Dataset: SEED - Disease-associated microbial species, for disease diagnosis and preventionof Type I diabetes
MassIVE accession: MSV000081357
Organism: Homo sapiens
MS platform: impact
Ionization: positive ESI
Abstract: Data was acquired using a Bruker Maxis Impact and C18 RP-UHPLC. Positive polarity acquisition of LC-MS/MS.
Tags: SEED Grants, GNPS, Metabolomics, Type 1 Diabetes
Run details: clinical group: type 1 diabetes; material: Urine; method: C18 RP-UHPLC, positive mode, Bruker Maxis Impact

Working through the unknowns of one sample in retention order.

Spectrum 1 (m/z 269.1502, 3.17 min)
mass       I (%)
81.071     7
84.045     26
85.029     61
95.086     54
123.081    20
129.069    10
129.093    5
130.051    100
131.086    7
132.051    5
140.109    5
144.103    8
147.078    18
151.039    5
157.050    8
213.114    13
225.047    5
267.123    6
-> Likely formula C13H20N2O4 ([M+H]+, ion C13H21N2O4+).
Annotated peaks: 81.071: C6H9+ (C7H12N2O4 lost); 84.045: C4H6NO+ (C9H15NO3 lost); 85.029: C4H5O2+ (C9H16N2O2 lost); 95.086: C7H11+ (C6H10N2O4 lost); 123.081: C8H11O+ (C5H10N2O3 lost); 129.069: C10H9+ (C3H12N2O4 lost); 129.093: C7H13O2+ (C6H8N2O2 lost); 130.051: C5H8NO3+ (C8H13NO lost); 131.086: C10H11+ (C3H10N2O4 lost); 140.109: C8H14NO+ (C5H7NO3 lost); 144.103: C7H14NO2+ (C6H7NO2 lost); 147.078: C5H11N2O3+ (C8H10O lost); 151.039: C8H7O3+ (C5H14N2O lost); 157.050: C7H9O4+ (C6H12N2 lost); 213.114: C11H17O4+ (C2H4N2 lost)

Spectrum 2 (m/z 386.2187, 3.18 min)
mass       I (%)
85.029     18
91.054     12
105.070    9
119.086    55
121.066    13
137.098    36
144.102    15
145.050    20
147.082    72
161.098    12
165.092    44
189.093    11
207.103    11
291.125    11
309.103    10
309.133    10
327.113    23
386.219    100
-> Likely formula C19H31NO7 ([M+H]+, ion C19H32NO7+).
Annotated peaks: 85.029: C4H5O2+; 91.054: C7H7+; 105.070: C8H9+; 119.086: C9H11+; 121.066: C8H9O+; 137.098: C9H13O+; 144.102: C7H14NO2+; 145.050: C6H9O4+; 147.082: C10H11O+; 161.098: C11H13O+; 165.092: C10H13O2+; 189.093: C12H13O2+ (C7H19NO5 lost); 207.103: C12H15O3+ (C7H17NO4 lost); 291.125: C16H19O5+ (C3H13NO2 lost); 309.133: C16H21O6+ (C3H11NO lost); 386.219: C19H32NO7+ precursor

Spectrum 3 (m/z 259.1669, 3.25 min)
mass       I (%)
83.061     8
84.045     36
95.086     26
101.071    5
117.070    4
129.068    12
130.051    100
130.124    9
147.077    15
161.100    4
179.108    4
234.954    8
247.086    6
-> [M+H]+ of C12H22N2O4; probably Gln-C7:0, CCCCCCC(=O)NC(CCC(N)=O)C(=O)O or a near isomer. Likely class: Carboxylic acids and derivatives.
Annotated peaks: 83.061: C4H7N2+ (C8H16O4 lost); 84.045: C4H6NO+ (C8H17NO3 lost); 95.086: C7H11+ (C5H12N2O4 lost); 101.071: C4H9N2O+ (C8H14O3 lost); 117.070: C9H9+ (C3H14N2O4 lost); 129.068: C5H9N2O2+ (C7H14O2 lost); 130.051: C5H8NO3+ (C7H15NO lost); 130.124: C7H16NO+ (C5H7NO3 lost); 147.077: C5H11N2O3+ (C7H12O lost); 179.108: C11H15O2+ (CH8N2O2 lost)
Possible structures for C12H22N2O4 [M+H]+ (probability): Gln-C7:0, CCCCCCC(=O)NC(CCC(N)=O)C(=O)O, p=19%; 4-methylhexanoylglutamine, CCC(C)CCC(=O)NC(CCC(N)=O)C(=O)O, p=14%; CC(C)CCCC(=O)NC(CCC(N)=O)C(=O)O (in silico), p=5%; none of these, p=62%

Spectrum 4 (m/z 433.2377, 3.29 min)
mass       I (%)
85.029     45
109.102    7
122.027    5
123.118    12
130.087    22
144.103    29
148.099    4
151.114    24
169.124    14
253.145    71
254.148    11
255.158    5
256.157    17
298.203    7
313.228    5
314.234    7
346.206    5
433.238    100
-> Best ion formula, uncertain: C20H37N2O6S+.
Annotated peaks: 85.029: C4H5O2+; 109.102: C8H13+; 122.027: C3H8NO2S+; 123.118: C9H15+; 130.087: C6H12NO2+; 144.103: C7H14NO2+; 148.099: C6H14NO3+; 151.114: C10H15O+; 169.124: C10H17O2+; 253.145: C14H21O4+ (C6H16N2O2S lost); 256.157: C13H22NO4+ (C7H15NO2S lost); 298.203: C16H28NO4+ (C4H9NO2S lost); 314.234: C17H32NO4+ (C3H5NO2S lost); 433.238: C20H37N2O6S+ precursor

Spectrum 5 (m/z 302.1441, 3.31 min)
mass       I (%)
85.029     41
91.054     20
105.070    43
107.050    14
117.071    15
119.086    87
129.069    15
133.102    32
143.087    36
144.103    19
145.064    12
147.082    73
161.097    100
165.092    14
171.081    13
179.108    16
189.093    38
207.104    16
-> Best ion formula, uncertain: C14H24NO4S+.
Annotated peaks: 85.029: C4H5O2+; 91.054: C7H7+; 105.070: C8H9+ (C6H15NO4S lost); 107.050: C7H7O+ (C7H17NO3S lost); 117.071: C9H9+ (C5H15NO4S lost); 119.086: C9H11+ (C5H13NO4S lost); 129.069: C10H9+ (C4H15NO4S lost); 133.102: C10H13+ (C4H11NO4S lost); 143.087: C11H11+ (C3H13NO4S lost); 147.082: C10H11O+ (C4H13NO3S lost); 161.097: C11H13O+ (C3H11NO3S lost); 165.092: C10H13O2+ (C4H11NO2S lost); 171.081: C12H11O+ (C2H13NO3S lost); 179.108: C11H15O2+ (C3H9NO2S lost); 189.093: C12H13O2+ (C2H11NO2S lost)

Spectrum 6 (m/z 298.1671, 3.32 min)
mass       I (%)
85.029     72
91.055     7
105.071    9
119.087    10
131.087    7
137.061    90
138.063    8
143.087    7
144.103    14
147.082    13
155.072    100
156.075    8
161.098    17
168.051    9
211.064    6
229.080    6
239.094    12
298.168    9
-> Likely formula C15H23NO5 ([M+H]+, ion C15H24NO5+).
Annotated peaks: 85.029: C4H5O2+; 91.055: C7H7+; 105.071: C8H9+ (C7H15NO5 lost); 119.087: C9H11+ (C6H13NO5 lost); 131.087: C10H11+ (C5H13NO5 lost); 137.061: C8H9O2+ (C7H15NO3 lost); 143.087: C11H11+ (C4H13NO5 lost); 144.103: C7H14NO2+ (C8H10O3 lost); 147.082: C10H11O+ (C5H13NO4 lost); 155.072: C8H11O3+ (C7H13NO2 lost); 161.098: C11H13O+ (C4H11NO4 lost); 211.064: C10H11O5+ (C5H13N lost); 239.094: C12H15O5+ (C3H9N lost); 298.168: C15H24NO5+ precursor

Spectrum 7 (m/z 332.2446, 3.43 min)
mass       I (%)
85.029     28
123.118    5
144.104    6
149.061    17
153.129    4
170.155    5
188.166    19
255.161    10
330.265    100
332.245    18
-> Composition C17H34NO5+; not identified further. A better scan would help confirm this.

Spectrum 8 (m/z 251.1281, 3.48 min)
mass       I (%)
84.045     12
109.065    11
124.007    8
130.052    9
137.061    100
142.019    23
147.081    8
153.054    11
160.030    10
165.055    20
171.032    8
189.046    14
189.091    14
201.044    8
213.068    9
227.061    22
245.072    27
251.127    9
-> Best ion formula, uncertain: C14H19O4+.
Annotated peaks: 109.065: C7H9O+ (C7H10O3 lost); 137.061: C8H9O2+ (C6H10O2 lost); 147.081: C10H11O+ (C4H8O3 lost); 153.054: C8H9O3+ (C6H10O lost); 165.055: C9H9O3+ (C5H10O lost); 189.091: C12H13O2+ (C2H6O2 lost); 251.127: C14H19O4+ precursor

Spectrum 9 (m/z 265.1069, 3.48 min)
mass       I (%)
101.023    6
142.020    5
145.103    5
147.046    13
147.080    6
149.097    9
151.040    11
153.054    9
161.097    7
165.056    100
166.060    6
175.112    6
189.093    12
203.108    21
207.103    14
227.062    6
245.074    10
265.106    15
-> Best ion formula, uncertain: C12H18NaO5+. A better scan would help confirm this.
Annotated peaks: 145.103: C11H13+ (CH5NaO5 lost); 147.046: C9H7O2+ (C3H11NaO3 lost); 151.040: C8H7O3+ (C4H11NaO2 lost); 161.097: C11H13O+ (CH5NaO4 lost); 165.056: C9H9O3+ (C3H9NaO2 lost); 189.093: C12H13O2+ (H5NaO3 lost); 203.108: C11H16NaO2+ (CH2O3 lost); 265.106: C12H18NaO5+ precursor

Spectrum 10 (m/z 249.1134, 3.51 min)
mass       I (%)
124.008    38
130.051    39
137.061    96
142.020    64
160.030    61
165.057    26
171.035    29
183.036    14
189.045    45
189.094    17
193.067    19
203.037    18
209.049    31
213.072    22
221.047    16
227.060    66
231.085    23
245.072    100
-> Likely metal adduct ion.

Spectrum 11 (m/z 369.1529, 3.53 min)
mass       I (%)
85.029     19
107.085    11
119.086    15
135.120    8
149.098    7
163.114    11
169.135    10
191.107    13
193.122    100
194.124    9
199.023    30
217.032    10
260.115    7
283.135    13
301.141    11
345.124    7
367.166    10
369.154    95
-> Best ion formula, uncertain: C16H26NaO8+.
Annotated peaks: 85.029: C4H5O2+; 119.086: C9H11+; 135.120: C10H15+; 149.098: C10H13O+; 163.114: C11H15O+; 193.122: C10H18NaO2+ (C6H8O6 lost); 199.023: C6H8NaO6+ (C10H18O2 lost); 217.032: C6H10NaO7+ (C10H16O lost); 369.154: C16H26NaO8+ precursor

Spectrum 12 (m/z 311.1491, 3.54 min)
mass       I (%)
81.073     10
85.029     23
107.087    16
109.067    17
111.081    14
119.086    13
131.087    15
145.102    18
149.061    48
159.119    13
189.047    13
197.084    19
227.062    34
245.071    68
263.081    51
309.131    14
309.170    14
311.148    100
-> Composition C16H23O6+; not identified further. A better scan would help confirm this.
Annotated peaks: 85.029: C4H5O2+; 107.087: C8H11+; 109.067: C7H9O+; 111.081: C7H11O+; 119.086: C9H11+ (C7H12O6 lost); 131.087: C10H11+ (C6H12O6 lost); 145.102: C11H13+ (C5H10O6 lost); 149.061: C9H9O2+ (C7H14O4 lost); 159.119: C12H15+ (C4H8O6 lost); 197.084: C10H13O4+ (C6H10O2 lost); 311.148: C16H23O6+ precursor
Possible structures for C16H22O6 [M+H]+ (probability): CC1=C(C(=O)O)OC2OC3(C)CCC4C(C)CCC1C24OO3, p=15%; CC1CCC2C(C3CO3)C(=O)OC3OC4(C)CCC1C32OO4, p=7%; none of these, p=78%

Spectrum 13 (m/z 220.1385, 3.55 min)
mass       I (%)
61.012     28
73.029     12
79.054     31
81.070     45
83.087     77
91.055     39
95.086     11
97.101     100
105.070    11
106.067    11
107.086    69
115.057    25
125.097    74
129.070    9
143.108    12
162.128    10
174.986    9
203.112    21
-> Best ion formula, uncertain: C10H22NO2S+. The call may need more than this one scan.
Annotated peaks: 61.012: C2H5S+ (C8H17NO2 lost); 73.029: C3H5O2+ (C7H17NS lost); 79.054: C6H7+ (C4H15NO2S lost); 81.070: C6H9+ (C4H13NO2S lost); 83.087: C6H11+ (C4H11NO2S lost); 91.055: C7H7+ (C3H15NO2S lost); 95.086: C7H11+ (C3H11NO2S lost); 97.101: C7H13+ (C3H9NO2S lost); 105.070: C8H9+ (C2H13NO2S lost); 106.067: C7H8N+ (C3H14O2S lost); 107.086: C8H11+ (C2H11NO2S lost); 115.057: C6H11S+ (C4H11NO2 lost); 125.097: C8H13O+ (C2H9NOS lost); 143.108: C8H15O2+ (C2H7NS lost); 203.112: C10H19O2S+ (NH3 lost)

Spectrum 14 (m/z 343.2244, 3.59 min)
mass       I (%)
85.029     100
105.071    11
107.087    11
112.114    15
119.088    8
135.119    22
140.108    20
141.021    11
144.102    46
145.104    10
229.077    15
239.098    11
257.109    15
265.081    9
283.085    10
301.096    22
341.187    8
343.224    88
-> Best ion formula, uncertain: C17H31N2O5+.
Annotated peaks: 85.029: C4H5O2+; 105.071: C8H9+; 107.087: C8H11+; 112.114: C7H14N+; 119.088: C9H11+; 135.119: C10H15+; 140.108: C8H14NO+; 144.102: C7H14NO2+ (C10H17NO3 lost); 343.224: C17H31N2O5+ precursor

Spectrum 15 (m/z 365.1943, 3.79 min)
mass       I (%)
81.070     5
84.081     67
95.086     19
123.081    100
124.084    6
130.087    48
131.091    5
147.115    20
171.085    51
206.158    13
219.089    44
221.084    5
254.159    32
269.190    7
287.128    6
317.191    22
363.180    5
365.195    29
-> Likely formula C16H32N2O3S2 ([M+H]+, ion C16H33N2O3S2+). Likely class: Carboxylic acids and derivatives.
Annotated peaks: 81.070: C6H9+; 84.081: C5H10N+; 95.086: C7H11+; 123.081: C8H11O+; 130.087: C6H12NO2+; 147.115: C6H15N2O2+; 171.085: C9H15OS+ (C7H18N2O2S lost); 219.089: C10H19OS2+ (C6H14N2O2 lost); 254.159: C14H24NOS+ (C2H9NO2S lost); 269.190: C14H25N2O3+ (C2H8S2 lost); 287.128: C13H23N2OS2+ (C3H10O2 lost); 317.191: C15H29N2O3S+ (CH4S lost); 365.195: C16H33N2O3S2+ precursor
Possible structures for C16H32N2O3S2 [M+H]+ (probability): CSCCC(CCCCC(=O)NCCCCC(N)C(=O)O)SC (in silico), p=18%; none of these, p=82%

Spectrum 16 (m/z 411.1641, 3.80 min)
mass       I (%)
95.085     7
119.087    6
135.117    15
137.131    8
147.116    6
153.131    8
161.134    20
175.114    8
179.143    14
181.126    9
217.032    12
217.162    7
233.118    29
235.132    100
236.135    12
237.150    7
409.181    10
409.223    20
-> Losses from the precursor: C6H8O6 to 235.132. Ranked ion formulas (unconfirmed): C15H27N2O11+ (76% of fragment height).

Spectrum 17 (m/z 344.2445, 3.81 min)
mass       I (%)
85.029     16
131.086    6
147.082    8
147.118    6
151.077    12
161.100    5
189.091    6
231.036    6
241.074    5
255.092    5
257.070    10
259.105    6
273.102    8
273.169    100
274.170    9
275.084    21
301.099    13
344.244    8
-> Composition C18H34NO5+; not identified further. A better scan would help confirm this.
Annotated peaks: 85.029: C4H5O2+; 131.086: C10H11+; 147.082: C10H11O+ (C8H23NO4 lost); 147.118: C11H15+ (C7H19NO5 lost); 151.077: C9H11O2+ (C9H23NO3 lost); 189.091: C12H13O2+ (C6H21NO3 lost); 273.169: C14H25O5+ (C4H9N lost); 344.244: C18H34NO5+ precursor

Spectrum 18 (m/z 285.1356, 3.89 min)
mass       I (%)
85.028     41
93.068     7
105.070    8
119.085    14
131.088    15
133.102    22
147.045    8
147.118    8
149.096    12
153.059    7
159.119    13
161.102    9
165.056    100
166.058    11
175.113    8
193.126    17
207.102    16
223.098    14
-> Best ion formula, uncertain: C14H21O6+.
Annotated peaks: 85.028: C4H5O2+; 105.070: C8H9+ (C6H12O6 lost); 119.085: C9H11+ (C5H10O6 lost); 131.088: C10H11+ (C4H10O6 lost); 133.102: C10H13+ (C4H8O6 lost); 147.045: C9H7O2+ (C5H14O4 lost); 147.118: C11H15+ (C3H6O6 lost); 149.096: C10H13O+ (C4H8O5 lost); 159.119: C12H15+ (C2H6O6 lost); 165.056: C9H9O3+ (C5H12O3 lost); 175.113: C12H15O+ (C2H6O5 lost); 193.126: C12H17O2+ (C2H4O4 lost); 207.102: C12H15O3+ (C2H6O3 lost); 223.098: C12H15O4+ (C2H6O2 lost)

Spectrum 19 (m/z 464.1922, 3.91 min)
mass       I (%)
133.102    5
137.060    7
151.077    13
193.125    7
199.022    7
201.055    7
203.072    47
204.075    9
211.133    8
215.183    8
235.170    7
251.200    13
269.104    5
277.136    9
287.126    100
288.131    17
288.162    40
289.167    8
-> Likely formula C23H29NO9 ([M+H]+, ion C23H30NO9+).
Annotated peaks: 133.102: C10H13+; 137.060: C8H9O2+; 151.077: C9H11O2+; 193.125: C12H17O2+; 201.055: C12H9O3+; 203.072: C12H11O3+; 211.133: C12H19O3+; 215.183: C16H23+; 235.170: C15H23O2+; 269.104: C13H17O6+ (C10H13NO3 lost); 288.162: C17H22NO3+ (C6H8O6 lost)
Possible structures for C23H29NO9 [M+H]+ (probability): COc1cc(C=CC=CC(=O)N2CCCCC2)ccc1OC1OC(C(=O)O)C(O)C(O)C1O (in silico), p=22%; none of these, p=78%

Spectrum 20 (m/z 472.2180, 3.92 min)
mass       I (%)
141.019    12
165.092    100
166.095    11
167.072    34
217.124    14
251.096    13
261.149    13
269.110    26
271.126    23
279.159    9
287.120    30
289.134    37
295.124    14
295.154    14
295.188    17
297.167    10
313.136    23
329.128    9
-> Composition C22H34NO10+; not identified further. Likely class: Organooxygen compounds. A better scan would help confirm this.
Annotated peaks: 141.019: C6H5O4+; 165.092: C10H13O2+; 167.072: C9H11O3+; 217.124: C14H17O2+; 261.149: C16H21O3+; 279.159: C16H23O4+ (C6H11NO6 lost); 295.154: C16H23O5+ (C6H11NO5 lost); 329.128: C15H21O8+ (C7H13NO2 lost)

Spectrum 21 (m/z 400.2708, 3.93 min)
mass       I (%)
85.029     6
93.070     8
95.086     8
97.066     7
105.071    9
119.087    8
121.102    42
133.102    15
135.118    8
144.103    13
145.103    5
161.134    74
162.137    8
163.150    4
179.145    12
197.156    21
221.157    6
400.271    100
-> Tentatively the lipid CAR 14:2;O2 (C21H37NO6, [M+H]+).
Annotated peaks: 85.029: C4H5O2+; 93.070: C7H9+; 95.086: C7H11+; 97.066: C6H9O+; 105.071: C8H9+; 119.087: C9H11+; 121.102: C9H13+; 133.102: C10H13+; 135.118: C10H15+; 144.103: C7H14NO2+; 161.134: C12H17+; 163.150: C12H19+; 179.145: C12H19O+; 197.156: C12H21O2+; 221.157: C14H21O2+ (C7H17NO4 lost); 400.271: C21H38NO6+ precursor

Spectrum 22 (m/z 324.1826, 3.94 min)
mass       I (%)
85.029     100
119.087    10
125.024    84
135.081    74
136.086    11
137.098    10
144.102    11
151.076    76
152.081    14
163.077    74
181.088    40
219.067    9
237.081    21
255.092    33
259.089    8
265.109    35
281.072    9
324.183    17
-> Best ion formula, uncertain: C17H26NO5+. A better scan would help confirm this.
Annotated peaks: 85.029: C4H5O2+; 119.087: C9H11+; 125.024: C6H5O3+ (C11H21NO2 lost); 135.081: C9H11O+ (C8H15NO4 lost); 137.098: C9H13O+ (C8H13NO4 lost); 144.102: C7H14NO2+ (C10H12O3 lost); 151.076: C9H11O2+ (C8H15NO3 lost); 163.077: C10H11O2+ (C7H15NO3 lost); 181.088: C10H13O3+ (C7H13NO2 lost); 265.109: C14H17O5+ (C3H9N lost); 324.183: C17H26NO5+ precursor

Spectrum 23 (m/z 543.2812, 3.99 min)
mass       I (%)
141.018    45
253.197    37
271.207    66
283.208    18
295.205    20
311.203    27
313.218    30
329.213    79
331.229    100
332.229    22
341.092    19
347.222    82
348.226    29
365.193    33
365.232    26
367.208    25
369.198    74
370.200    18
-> Likely formula C27H42O11 ([M+H]+, ion C27H43O11+).
Annotated peaks: 141.018: C6H5O4+; 253.197: C19H25+; 271.207: C19H27O+; 283.208: C20H27O+; 295.205: C21H27O+; 313.218: C21H29O2+; 329.213: C21H29O3+; 331.229: C21H31O3+; 341.092: C15H17O9+; 347.222: C21H31O4+ (C6H12O7 lost); 365.232: C21H33O5+ (C6H10O6 lost)
Possible structures for C27H42O11 [M+H]+ (probability): Cortolone-3-glucuronide, CC12CC(OC3OC(C(=O)O)C(O)C(O)C3O)CCC1CCC1C2C(=O)CC2(C)C1CCC2(O)C(O)CO, p=26%; CC12CCC(O)CC1CCC1C2C(O)CC2(C)C1CCC2(O)C(=O)COC1OC(C(=O)O)C(O)C(O)C1O, p=10%; CC12CCC(OC3OC(C(=O)O)C(O)C(O)C3O)CC1CCC1C2C(=O)CC2(C)C1CCC2(O)C(O)CO, p=9%; CC12CCC(O)CC1CCC1C2C(=O)CC2(C)C1CCC2(OC(=O)C(O)C(O)C(O)C(O)CO)C(=O)CO, p=5%; none of these, p=50%

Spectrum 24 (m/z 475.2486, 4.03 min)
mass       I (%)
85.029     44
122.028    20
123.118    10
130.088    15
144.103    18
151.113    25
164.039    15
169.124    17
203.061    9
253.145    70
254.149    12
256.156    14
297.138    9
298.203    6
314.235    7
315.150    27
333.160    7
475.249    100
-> Likely formula C22H38N2O7S ([M+H]+, ion C22H39N2O7S+).
Annotated peaks: 85.029: C4H5O2+; 122.028: C3H8NO2S+; 123.118: C9H15+; 130.088: C6H12NO2+; 144.103: C7H14NO2+; 151.113: C10H15O+; 164.039: C5H10NO3S+; 169.124: C10H17O2+; 253.145: C14H21O4+; 256.156: C13H22NO4+; 298.203: C16H28NO4+ (C6H11NO3S lost); 314.235: C17H32NO4+ (C5H7NO3S lost); 475.249: C22H39N2O7S+ precursor
Possible structures for C22H38N2O7S [M+H]+ (probability): CCCCCC=CC(CC(=O)OC(CC(=O)[O-])C[N+](C)(C)C)SCC(NC(C)=O)C(=O)O (in silico), p=12%; CCCCCC=CC(CC(=O)OC(CCC(=O)[O-])[N+](C)(C)C)SCC(NC(C)=O)C(=O)O (in silico), p=4%; none of these, p=84%

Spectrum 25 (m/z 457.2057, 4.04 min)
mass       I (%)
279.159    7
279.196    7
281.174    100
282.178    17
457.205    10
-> Likely formula C20H34O10 ([M+Na]+, ion C20H34NaO10+). Another ion of the same compound would help confirm this.
Annotated peaks: 281.174: C14H26NaO4+ (C6H8O6 lost)
